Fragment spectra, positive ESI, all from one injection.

{"Title": "F1", "Precursor": 360.2382, "PrecursorCharge": "1+", "mz_values": [73.0286,76.0758,81.0700,84.0808,116.1071,123.1169,135.0444,142.1230,145.0495,149.0598,159.0653,176.0921,177.0885,185.0599,203.0703,205.0869,214.1079,216.1232,271.0820,314.1753,315.1777,360.2376], "intensity_values": [67,99,73,64,999,251,63,43,59,55,64,54,45,92,52,47,56,332,45,342,47,926], "ann": ["C3H5O2+","C3H10NO+","C6H9+","C5H10N+","C6H14NO+","C9H15+","C8H7O2+","C8H16NO+","C6H9O4+","C9H9O2+","C7H11O4+","C7H14NO4+ loss of C11H20O2","","C12H9O2+ loss of C6H25NO4","","","C10H16NO4+ loss of C8H18O2","C10H18NO4+ loss of C8H16O2","","","","C18H34NO6+ precursor"]}
Annotation: Ion C18H34NO6+, likely [M+H]+ of C18H33NO6; structure open. Retention 118 s.

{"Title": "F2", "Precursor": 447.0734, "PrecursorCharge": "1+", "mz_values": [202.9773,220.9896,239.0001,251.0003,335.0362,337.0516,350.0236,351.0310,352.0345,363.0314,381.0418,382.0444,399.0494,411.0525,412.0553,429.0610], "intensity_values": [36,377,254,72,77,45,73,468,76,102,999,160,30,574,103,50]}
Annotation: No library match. No formula scored well. Mass differences fit 2 H2O to 411.0525. Retention 125 s.

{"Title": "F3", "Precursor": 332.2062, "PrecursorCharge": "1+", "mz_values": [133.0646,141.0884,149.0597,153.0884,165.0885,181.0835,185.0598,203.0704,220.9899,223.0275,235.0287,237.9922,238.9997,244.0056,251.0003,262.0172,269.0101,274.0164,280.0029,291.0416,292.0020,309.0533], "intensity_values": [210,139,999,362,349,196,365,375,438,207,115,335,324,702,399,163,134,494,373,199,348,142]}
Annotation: Ion formula probably C16H30NO6+. This scan alone may not settle the call. Much of the strong signal is not assigned to this ion. Retention 122 s.

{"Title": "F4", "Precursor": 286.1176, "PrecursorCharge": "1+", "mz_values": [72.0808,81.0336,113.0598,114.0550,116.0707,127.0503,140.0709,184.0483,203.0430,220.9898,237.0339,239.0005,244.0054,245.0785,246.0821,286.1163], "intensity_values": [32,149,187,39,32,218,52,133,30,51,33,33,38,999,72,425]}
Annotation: Ion formula probably C15H16N3O3+. This scan alone may not settle the call. Retention 122 s.

{"Title": "F5", "Precursor": 281.0996, "PrecursorCharge": "1+", "mz_values": [55.0547,57.0703,67.0545,69.0700,81.0699,83.0856,95.0856,97.1012,109.1012,111.1169,133.1013,147.1172,161.1331,190.1230,221.0785,222.0816,235.0941,240.0328,245.2264,263.0904,263.2375,281.0996], "intensity_values": [8,9,8,21,16,21,15,20,10,9,10,8,8,7,180,11,117,18,17,9,13,999], "ann": ["C4H7+","C4H9+","C5H7+","C5H9+","C6H9+","C6H11+ loss of C6H7NaO6","C7H11+ loss of C5H7NaO6","C7H13+ loss of C5H5NaO6","C8H13+ loss of C4H5NaO6","C8H15+ loss of C4H3NaO6","C10H13+ loss of C2H5NaO6","","","","C10H14NaO4+ loss of C2H4O2","","C11H16NaO4+ loss of CH2O2","","","","","C12H18NaO6+ precursor"]}
Annotation: Ion C12H18NaO6+, likely [M+Na]+ of C12H18O6; structure open. Retention 115 s.

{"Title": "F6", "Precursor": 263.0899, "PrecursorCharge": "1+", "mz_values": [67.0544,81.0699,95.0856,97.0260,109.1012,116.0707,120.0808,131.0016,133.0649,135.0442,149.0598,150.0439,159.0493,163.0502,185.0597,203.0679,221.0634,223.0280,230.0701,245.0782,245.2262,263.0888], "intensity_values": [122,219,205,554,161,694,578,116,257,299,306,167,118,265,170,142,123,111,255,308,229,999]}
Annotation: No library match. No formula scored well. Mass differences fit C2H4O2 to 203.0679. Small ions: 120.0808 C8H10N+, 116.0707 C5H10NO2+, 109.1012 C8H13+, 95.0856 C7H11+, 81.0699 C6H9+, 67.0544 C5H7+. Possible markers: 120.0808 (phenylalanine immonium). Retention 126 s.

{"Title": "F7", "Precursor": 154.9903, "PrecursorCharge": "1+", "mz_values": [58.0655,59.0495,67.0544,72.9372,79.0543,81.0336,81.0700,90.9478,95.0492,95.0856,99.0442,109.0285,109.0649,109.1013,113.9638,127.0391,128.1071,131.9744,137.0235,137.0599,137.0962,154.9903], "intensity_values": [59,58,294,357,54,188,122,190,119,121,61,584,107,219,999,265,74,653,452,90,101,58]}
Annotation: Likely iron adduct ion: FeC4H7N2O+. Retention 122 s.

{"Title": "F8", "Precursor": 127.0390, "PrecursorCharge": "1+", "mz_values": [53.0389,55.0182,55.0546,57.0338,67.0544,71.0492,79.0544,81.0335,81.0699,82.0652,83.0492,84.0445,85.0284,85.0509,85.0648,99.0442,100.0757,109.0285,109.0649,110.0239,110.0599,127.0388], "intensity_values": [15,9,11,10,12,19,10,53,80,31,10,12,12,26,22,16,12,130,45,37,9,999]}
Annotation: The ion is C6H7O3+. Retention 120 s.

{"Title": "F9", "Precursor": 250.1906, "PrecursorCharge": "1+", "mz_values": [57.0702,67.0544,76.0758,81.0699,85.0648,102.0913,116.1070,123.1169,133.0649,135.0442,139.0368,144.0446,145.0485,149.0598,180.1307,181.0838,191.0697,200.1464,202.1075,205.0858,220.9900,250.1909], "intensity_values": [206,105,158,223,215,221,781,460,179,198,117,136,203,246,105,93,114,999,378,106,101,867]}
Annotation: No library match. No formula scored well. Small ions: 123.1169 C9H15+, 116.1070 C6H14NO+, 102.0913 C5H12NO+, 85.0648 C5H9O+, 81.0699 C6H9+, 76.0758 C3H10NO+, 67.0544 C5H7+, 57.0702 C4H9+. Retention 125 s.

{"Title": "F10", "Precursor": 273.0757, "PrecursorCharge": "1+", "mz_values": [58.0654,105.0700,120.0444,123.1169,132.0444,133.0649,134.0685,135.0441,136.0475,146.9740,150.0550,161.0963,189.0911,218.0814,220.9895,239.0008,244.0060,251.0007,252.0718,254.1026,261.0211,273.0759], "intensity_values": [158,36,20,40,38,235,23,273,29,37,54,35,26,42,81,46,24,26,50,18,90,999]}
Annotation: Ion C15H13O5+, likely [M+H]+ of C15H12O5; structure open. Retention 128 s.

{"Title": "F11", "Precursor": 304.1761, "PrecursorCharge": "1+", "mz_values": [97.0262,113.0598,114.0630,135.0804,149.0598,163.0756,179.0707,195.1014,223.0279,235.0280,241.1073,260.0915,263.0878,274.9987,285.1235,287.1644], "intensity_values": [45,999,33,44,131,52,34,33,60,47,91,53,47,56,53,44], "ann": ["","C6H9O2+ (*CCOC(=O)C(=C)C)","","C9H11O+ loss of C5H15NO5","C9H9O2+ loss of C5H17NO4","C10H11O2+ loss of C4H15NO4","","","","","C12H17O5+ loss of C2H9NO","","","","",""]}
Annotation: [M+NH4]+ of C14H22O6, probably C=C(C)C(=O)OCCOCCOCCOC(=O)C(=C)C. This scan alone may not settle the call. Retention 121 s.
Chance of each structure for C14H22O6 [M+NH4]+: C=C(C)C(=O)OCCOCCOCCOC(=O)C(=C)C: 0.71; something else: 0.29

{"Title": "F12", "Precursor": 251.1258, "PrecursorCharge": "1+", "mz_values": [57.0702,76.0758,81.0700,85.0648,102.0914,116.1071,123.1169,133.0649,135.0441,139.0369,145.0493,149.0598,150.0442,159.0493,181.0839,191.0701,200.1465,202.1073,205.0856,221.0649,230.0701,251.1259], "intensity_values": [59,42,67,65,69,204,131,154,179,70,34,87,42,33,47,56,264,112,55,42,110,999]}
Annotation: Ion formula probably C12H20NaO4+. This ion alone may not settle the call. Retention 126 s.

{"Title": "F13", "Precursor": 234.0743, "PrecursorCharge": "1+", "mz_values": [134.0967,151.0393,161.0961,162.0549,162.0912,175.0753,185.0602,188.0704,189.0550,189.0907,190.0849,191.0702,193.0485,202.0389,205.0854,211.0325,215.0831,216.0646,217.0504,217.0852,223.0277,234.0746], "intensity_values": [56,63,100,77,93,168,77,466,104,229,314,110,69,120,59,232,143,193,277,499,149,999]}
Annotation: Ion formula probably C10H13NNaO4+. This ion alone may not settle the call. Retention 122 s.

{"Title": "F14", "Precursor": 259.1179, "PrecursorCharge": "1+", "mz_values": [135.0805,137.0962,147.0806,149.0598,149.0961,153.0546,153.0909,163.0754,165.0903,167.1067,181.0860,191.0703,193.0861,195.1015,201.0523,209.0809,219.0629,223.0277,223.0963,231.0652,235.0277,241.1072], "intensity_values": [486,98,76,124,113,65,107,439,129,106,204,103,132,419,318,93,999,116,103,68,81,278], "ann": ["C9H11O+ loss of C3H8O5","C9H13O+ loss of C3H6O5","C10H11O+ loss of C2H8O5","C9H9O2+ loss of C3H10O4","C10H13O+ loss of C2H6O5","C8H9O3+ loss of C4H10O3","C9H13O2+ loss of C3H6O4","C10H11O2+ loss of C2H8O4","C10H13O2+ loss of C2H6O4","C10H15O2+ loss of C2H4O4","C10H13O3+ loss of C2H6O3","C11H11O3+ loss of CH8O3","C11H13O3+ loss of CH6O3","C11H15O3+ loss of CH2O2 + H2O","","C11H13O4+ loss of CH6O2","","","C12H15O4+ loss of 2 H2O","","","C12H17O5+ loss of H2O"]}
Annotation: Ion C12H19O6+, likely [M+H]+ of C12H18O6; structure open. Retention 116 s.

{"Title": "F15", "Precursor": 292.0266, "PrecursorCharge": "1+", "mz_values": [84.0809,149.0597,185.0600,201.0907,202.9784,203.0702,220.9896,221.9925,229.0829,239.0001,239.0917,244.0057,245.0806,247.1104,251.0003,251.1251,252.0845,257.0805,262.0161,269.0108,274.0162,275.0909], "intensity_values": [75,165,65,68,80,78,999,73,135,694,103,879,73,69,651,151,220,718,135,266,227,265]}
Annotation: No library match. No formula scored well. Mass differences fit H2O to 274.0162, CH2O to 262.0161. Small ions: 84.0809 C5H10N+. Retention 121 s.

{"Title": "F16", "Precursor": 272.1131, "PrecursorCharge": "1+", "mz_values": [57.0338,58.0655,69.0336,73.0285,81.0336,99.0441,117.0547,118.0652,120.0444,122.0601,132.0445,134.0602,138.0551,146.0601,150.0550,172.0756,200.0706,218.0812,218.9942,236.0919,254.1026,272.1131], "intensity_values": [46,107,62,60,76,141,103,60,191,110,423,59,102,55,592,99,117,505,54,119,217,999], "ann": ["C3H5O+","C3H8N+","C4H5O+","C3H5O2+ loss of C9H13NO4","C5H5O+ loss of C7H13NO5","C5H7O2+ loss of C7H11NO4","C5H9O3+ loss of C7H9NO3","C8H8N+ loss of C4H10O6","C7H6NO+ loss of C5H12O5","C7H8NO+ loss of C5H10O5","C8H6NO+ loss of C4H12O5","C8H8NO+ loss of C4H10O5","C7H8NO2+ (*Nc1ccccc1C(=O)O)","C9H8NO+ loss of C3H10O5","C8H8NO2+ (*CNc1ccccc1C(=O)O)","C11H10NO+ loss of CH8O5","C12H10NO2+ loss of H8O4","C12H12NO3+ loss of 3 H2O","","C12H14NO4+ loss of 2 H2O","C12H16NO5+ loss of H2O","C12H18NO6+ precursor"]}
Annotation: [M+H]+ of C12H17NO6, probably O=C(O)c1ccccc1NCC(O)C(O)C(O)CO. Class: Benzene and substituted derivatives. Retention 119 s.
Chance of each structure for C12H17NO6 [M+H]+: O=C(O)c1ccccc1NCC(O)C(O)C(O)CO: 0.70; something else: 0.30

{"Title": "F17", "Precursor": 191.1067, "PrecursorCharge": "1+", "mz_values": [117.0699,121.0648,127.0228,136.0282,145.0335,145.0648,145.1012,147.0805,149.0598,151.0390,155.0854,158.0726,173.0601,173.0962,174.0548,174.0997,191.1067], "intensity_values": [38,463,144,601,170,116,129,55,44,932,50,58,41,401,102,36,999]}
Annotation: The ion is C12H15O2+. Retention 117 s.

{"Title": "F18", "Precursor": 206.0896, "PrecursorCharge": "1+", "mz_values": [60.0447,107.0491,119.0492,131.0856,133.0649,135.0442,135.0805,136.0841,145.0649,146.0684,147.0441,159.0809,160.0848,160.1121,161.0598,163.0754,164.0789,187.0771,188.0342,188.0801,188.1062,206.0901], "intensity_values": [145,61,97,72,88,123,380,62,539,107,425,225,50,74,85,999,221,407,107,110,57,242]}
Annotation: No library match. No formula scored well. Small ions: 107.0491 C7H7O+, 60.0447 C2H6NO+. Retention 120 s.

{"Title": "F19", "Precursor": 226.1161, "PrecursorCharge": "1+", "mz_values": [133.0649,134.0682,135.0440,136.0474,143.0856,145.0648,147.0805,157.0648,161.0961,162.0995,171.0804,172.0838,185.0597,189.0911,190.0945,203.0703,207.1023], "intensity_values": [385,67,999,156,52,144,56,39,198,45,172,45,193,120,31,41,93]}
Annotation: Ion C12H17O4+, likely [M+H]+ of C12H16O4; structure open. What was isolated is the M+1 isotope of that ion. Retention 127 s.

{"Title": "F20", "Precursor": 320.1100, "PrecursorCharge": "1+", "mz_values": [120.0575,133.0651,135.0443,139.0728,149.0598,150.0535,151.0728,173.0598,185.0601,199.0367,203.0703,213.0521,220.9892,223.0276,228.0760,235.0267,239.0005,251.0002,254.0790,271.0813,272.0896,320.1129], "intensity_values": [634,369,264,197,999,224,244,384,408,423,326,202,317,299,279,204,204,378,430,425,201,258], "ann": ["C8H8O+•","C9H9O+ loss of C5H10NNaO5","C8H7O2+ loss of C6H12NNaO4","C6H12NaO2+ loss of C8H7NO4","C9H9O2+ loss of C5H10NNaO4","C6H9NNaO2+ loss of C8H10O4","C7H12NaO2+ loss of C7H7NO4","C11H9O2+ loss of C3H10NNaO4","C12H9O2+ loss of C2H10NNaO4","C10H8NaO3+ loss of C4H11NO3","C12H11O3+ loss of C2H8NNaO3","C11H10NaO3+ loss of C3H9NO3","","","C12H13NaO3+•","","","","","","C13H15NNaO4+ loss of CH4O2","C14H19NNaO6+ precursor"]}
Annotation: Ion C14H19NNaO6+, likely [M+Na]+ of C14H19NO6; structure open. This scan alone may not settle the call. Retention 119 s.

{"Title": "F21", "Precursor": 219.0630, "PrecursorCharge": "1+", "mz_values": [133.0649,139.0728,149.0598,151.0730,159.0917,160.0757,161.0599,172.0968,173.0598,177.0547,177.1026,179.0703,201.0528,201.1036,202.0564,219.0632], "intensity_values": [218,51,999,41,102,166,30,73,85,44,71,269,647,44,35,703], "ann": ["C9H9O+ loss of CH3NaO3","","C9H9O2+ loss of CH3NaO2","","","","","","","C10H9O3+ loss of H3NaO","","C10H11O3+ loss of HNaO","C10H10NaO3+ loss of H2O","","","C10H12NaO4+ precursor"]}
Annotation: Ion C10H12NaO4+, likely [M+Na]+ of C10H12O4; structure open. This scan alone may not settle the call. Retention 124 s.

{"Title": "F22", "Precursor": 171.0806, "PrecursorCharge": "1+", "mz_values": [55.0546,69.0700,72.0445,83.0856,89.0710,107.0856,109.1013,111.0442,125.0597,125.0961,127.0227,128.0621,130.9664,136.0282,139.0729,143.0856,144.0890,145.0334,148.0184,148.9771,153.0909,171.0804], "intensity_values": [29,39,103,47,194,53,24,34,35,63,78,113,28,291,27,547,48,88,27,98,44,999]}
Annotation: Ion C12H11O+, likely [M+H]+ of C12H10O; structure open. Retention 126 s.

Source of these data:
Sample origin: Alternaria
Mass spectrometer: Q Exactive
Material: fungal culture extract
Extract: ethyl acetate
Time: 3 weeks
Method: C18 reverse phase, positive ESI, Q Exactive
Data set: Chemical and Genetic Fungal Diversity
